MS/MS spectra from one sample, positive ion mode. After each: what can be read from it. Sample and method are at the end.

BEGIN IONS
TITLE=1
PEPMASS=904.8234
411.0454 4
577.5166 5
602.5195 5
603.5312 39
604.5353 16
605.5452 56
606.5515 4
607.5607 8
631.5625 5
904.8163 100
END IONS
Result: Tentative composition C57H108NO6+. What was isolated is the M+2 isotope of that ion. RT = 12.1 min

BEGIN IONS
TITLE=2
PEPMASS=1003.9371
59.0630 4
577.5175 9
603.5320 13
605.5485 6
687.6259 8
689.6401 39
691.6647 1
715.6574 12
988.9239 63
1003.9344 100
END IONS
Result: Tentative composition C63H123N2O6+. This ion alone may not settle the call. RT = 11.5 min

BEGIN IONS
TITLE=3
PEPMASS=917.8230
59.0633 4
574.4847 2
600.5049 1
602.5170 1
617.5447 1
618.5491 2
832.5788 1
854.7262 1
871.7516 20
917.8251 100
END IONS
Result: Tentative composition C57H109N2O6+. This ion alone may not settle the call. RT = 12.3 min

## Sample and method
Organism or sample type: Rattus norvegicus
Preparation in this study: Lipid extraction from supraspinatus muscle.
Time: 60 days after surgery
Health: rotator cuff tear
Setting: left shoulder
Material: supraspinatus muscle
Title: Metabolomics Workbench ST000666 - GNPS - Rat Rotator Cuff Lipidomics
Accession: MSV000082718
